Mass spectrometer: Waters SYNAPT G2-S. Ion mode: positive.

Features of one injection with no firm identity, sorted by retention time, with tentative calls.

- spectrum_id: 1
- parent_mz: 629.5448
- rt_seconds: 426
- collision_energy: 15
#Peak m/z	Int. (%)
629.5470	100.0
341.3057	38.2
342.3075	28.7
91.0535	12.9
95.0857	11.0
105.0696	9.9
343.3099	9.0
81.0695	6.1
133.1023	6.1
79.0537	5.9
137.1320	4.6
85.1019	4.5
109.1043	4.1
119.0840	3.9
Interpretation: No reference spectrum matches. No confident formula.

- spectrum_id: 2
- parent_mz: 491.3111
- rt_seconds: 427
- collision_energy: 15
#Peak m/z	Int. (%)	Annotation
473.3006	100.0	C27H41N2O5+ loss of H2O
474.3026	33.7
84.0813	24.3	C5H10N+
166.1591	20.3	C11H20N+
327.1959	19.3	C21H27O3+ loss of C6H16N2O3
255.1715	19.1	C13H23N2O3+
491.3098	17.5	C27H43N2O6+ (precursor)
405.2373	14.4	C22H33N2O5+ loss of C5H10O
192.1387	11.0	C12H18NO+
410.2717	10.1	C26H36NO3+ loss of CH7NO3
128.0702	9.6	C6H10NO2+
404.2270	9.5
304.1572	9.3	C17H22NO4+ loss of C10H21NO2
210.1490	9.2	C12H20NO2+
Interpretation: Best ion formula, uncertain: C27H43N2O6+.

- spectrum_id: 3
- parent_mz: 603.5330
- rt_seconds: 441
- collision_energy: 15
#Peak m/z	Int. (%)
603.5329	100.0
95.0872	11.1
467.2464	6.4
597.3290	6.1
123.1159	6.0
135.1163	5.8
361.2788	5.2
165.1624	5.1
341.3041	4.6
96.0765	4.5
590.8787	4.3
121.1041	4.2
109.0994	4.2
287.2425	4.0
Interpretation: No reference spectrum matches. No confident formula.

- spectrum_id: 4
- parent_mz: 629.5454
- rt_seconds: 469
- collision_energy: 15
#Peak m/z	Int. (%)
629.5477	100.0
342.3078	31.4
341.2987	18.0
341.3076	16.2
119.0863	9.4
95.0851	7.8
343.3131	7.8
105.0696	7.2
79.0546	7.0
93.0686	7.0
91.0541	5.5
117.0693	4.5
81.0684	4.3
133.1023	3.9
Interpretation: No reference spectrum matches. No confident formula.

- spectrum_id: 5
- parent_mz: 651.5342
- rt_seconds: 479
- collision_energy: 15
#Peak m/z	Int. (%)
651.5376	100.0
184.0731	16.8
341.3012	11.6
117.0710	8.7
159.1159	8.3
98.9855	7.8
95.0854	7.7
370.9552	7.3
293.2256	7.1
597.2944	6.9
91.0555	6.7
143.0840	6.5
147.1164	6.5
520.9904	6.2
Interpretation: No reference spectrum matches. No confident formula.

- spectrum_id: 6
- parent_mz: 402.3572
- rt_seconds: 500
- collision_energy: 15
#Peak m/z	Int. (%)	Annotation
283.2632	100.0	C18H35O2+ loss of C5H13NO2
284.2694	19.3
184.0744	7.2
241.1800	6.0
121.0966	3.9
200.8665	3.0
323.0306	3.0
156.9203	2.8
326.3652	2.7
96.0772	2.6
367.1843	2.5
159.9071	2.4
284.9996	2.4
126.0219	2.3
Interpretation: Best ion formula, uncertain: C23H48NO4+. This spectrum alone may not be enough to confirm it.
Ranked candidates for C23H44O4 [M+NH4]+: 2-(2-prop-2-enoxyethoxy)ethyl hexadecanoate, C=CCOCCOCCOC(=O)CCCCCCCCCCCCCCC, p=10% | none of these, p=90%

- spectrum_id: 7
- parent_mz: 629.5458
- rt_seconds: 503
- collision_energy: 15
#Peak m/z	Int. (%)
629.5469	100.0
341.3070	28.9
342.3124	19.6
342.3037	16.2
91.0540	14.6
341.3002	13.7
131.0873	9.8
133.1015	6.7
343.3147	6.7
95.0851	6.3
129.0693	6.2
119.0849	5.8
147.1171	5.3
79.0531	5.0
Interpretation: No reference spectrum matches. No confident formula.

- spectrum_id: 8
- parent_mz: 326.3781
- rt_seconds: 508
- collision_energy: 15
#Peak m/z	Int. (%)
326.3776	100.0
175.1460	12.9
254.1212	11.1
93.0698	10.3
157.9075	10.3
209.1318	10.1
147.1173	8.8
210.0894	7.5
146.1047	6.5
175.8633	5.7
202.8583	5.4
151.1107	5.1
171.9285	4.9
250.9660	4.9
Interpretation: Best ion formula, uncertain: C22H48N+. This scan alone may not settle the call.

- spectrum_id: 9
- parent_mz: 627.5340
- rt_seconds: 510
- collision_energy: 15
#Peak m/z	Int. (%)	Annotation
627.5327	100.0	C41H71O4+ (precursor)
341.3040	84.4	C21H41O3+
342.3073	16.4
91.0543	10.5	C7H7+
105.0697	8.5	C8H9+
203.1787	7.5	C15H23+
95.0853	6.7	C7H11+
133.1006	5.8	C10H13+
119.0856	5.7	C9H11+
395.3148	5.7	C24H43O4+
109.1016	4.4	C8H13+
81.0700	4.1	C6H9+
93.0696	4.0	C7H9+
269.2278	3.4	C20H29+
Interpretation: Best ion formula, uncertain: C41H71O4+.

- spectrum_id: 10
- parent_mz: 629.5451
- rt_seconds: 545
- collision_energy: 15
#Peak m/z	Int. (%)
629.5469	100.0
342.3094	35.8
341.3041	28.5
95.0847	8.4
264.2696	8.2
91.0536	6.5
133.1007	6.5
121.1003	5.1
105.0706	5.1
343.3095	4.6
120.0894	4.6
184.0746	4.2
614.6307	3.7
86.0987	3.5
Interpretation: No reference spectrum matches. No confident formula.

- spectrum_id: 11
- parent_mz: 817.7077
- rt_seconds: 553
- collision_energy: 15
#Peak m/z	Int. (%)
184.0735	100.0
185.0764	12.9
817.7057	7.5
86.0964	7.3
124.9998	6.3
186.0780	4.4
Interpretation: Tentatively the lipid SM 42:1;O2 (C47H95N2O6P, [M+H]+). What was isolated is the M+2 isotope of that ion.

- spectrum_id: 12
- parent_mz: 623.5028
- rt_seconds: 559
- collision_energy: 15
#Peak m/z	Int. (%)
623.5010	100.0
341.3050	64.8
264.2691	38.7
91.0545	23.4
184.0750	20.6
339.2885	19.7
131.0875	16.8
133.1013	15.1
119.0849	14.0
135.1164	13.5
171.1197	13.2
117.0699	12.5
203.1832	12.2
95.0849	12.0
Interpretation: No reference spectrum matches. No confident formula.

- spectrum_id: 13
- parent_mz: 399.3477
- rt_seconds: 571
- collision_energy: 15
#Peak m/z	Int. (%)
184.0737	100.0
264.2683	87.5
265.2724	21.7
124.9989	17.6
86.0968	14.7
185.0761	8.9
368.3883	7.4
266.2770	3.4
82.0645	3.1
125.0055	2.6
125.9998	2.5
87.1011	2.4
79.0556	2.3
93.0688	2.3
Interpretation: Likely multiply charged ion. Another ion of the same compound would help confirm this.

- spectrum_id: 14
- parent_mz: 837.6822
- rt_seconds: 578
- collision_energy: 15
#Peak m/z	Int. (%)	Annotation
837.6819	100.0	C47H95N2NaO6P+ (precursor)
778.6089	58.8	C44H86NNaO6P+ loss of C3H9N
654.6128	54.5
651.5367	54.0
652.5403	48.0
653.5441	35.6
655.6215	29.1
779.6046	25.5	C43H85N2NaO6P+ loss of C4H10
654.6245	21.0
184.0735	12.8
779.6249	12.6	C45H89NaO6P+ loss of C2H6N2
780.6263	8.8	C44H88NNaO6P+ loss of C3H7N
780.5675	8.8
781.6123	6.9
Interpretation: Ion C47H95N2NaO6P+, likely [M+Na]+ of C47H95N2O6P; structure open.

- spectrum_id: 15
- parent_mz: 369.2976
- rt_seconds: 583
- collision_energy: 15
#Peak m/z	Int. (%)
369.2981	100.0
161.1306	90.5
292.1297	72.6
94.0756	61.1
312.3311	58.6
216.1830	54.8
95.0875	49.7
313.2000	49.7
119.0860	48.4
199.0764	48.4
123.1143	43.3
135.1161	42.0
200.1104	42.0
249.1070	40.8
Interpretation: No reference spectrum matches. No confident formula.
